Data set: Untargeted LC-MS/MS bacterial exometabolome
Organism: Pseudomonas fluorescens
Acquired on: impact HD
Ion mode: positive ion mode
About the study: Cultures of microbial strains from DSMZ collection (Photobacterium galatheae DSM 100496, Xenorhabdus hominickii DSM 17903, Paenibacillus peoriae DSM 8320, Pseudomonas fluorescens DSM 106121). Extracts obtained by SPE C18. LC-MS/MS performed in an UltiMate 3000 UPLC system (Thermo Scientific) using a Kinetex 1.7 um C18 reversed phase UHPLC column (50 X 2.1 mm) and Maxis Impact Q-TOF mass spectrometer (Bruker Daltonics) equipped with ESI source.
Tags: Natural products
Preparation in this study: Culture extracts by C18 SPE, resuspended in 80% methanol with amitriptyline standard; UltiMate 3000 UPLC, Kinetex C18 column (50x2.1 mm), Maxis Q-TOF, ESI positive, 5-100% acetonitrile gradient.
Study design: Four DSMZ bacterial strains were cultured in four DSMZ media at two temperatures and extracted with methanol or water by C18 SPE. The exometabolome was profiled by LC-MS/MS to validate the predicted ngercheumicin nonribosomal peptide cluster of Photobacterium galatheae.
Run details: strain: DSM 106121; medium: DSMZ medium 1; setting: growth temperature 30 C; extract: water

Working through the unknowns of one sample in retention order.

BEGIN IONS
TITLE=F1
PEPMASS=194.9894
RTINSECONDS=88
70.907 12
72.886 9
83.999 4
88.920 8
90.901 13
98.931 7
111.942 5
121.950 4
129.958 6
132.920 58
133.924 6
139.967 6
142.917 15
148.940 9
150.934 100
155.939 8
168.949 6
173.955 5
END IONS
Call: Reads as inorganic or metal-containing ion.

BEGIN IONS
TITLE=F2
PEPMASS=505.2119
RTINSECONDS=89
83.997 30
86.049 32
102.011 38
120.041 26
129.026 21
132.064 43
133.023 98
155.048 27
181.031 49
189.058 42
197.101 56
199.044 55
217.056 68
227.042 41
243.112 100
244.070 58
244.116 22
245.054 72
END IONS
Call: Fragments with one fitting formula: 132.064 C5H10NO3+.

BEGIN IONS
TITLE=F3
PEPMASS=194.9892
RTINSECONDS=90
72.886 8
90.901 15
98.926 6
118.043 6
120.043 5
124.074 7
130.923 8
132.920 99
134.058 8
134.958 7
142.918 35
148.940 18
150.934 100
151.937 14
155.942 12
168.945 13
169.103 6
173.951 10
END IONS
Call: Reads as inorganic or metal-containing ion.

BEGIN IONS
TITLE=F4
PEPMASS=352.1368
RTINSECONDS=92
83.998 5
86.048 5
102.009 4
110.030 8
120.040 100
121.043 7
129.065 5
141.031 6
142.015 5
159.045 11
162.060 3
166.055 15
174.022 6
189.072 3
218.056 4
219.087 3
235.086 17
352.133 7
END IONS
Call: Formula candidates: C13H26N3O4S2+, score 0.09.

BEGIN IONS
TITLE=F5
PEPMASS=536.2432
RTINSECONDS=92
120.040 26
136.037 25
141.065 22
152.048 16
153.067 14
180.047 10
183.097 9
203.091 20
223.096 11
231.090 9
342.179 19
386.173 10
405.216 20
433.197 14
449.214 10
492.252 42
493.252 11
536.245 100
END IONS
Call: Formula candidates: C26H38N3O7S+, score 0.20. Neutral losses: CO2 to 492.252.

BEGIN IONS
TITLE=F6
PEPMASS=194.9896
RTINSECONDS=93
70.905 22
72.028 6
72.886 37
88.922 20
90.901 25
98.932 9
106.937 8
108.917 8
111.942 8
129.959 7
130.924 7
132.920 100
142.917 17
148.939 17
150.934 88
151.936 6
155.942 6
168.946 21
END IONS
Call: Reads as inorganic or metal-containing ion.

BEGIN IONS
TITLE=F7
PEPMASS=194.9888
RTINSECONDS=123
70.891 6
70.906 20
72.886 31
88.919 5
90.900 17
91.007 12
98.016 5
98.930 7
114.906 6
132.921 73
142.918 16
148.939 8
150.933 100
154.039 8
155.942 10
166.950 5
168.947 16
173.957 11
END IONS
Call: Reads as inorganic or metal-containing ion.

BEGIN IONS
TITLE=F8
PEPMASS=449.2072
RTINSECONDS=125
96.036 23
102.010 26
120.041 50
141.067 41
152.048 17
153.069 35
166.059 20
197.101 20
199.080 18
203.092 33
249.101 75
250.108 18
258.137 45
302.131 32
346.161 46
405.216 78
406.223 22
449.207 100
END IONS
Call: Formula candidates: C18H33N4O7S+, score 0.23. Neutral losses: CO2 to 405.216.
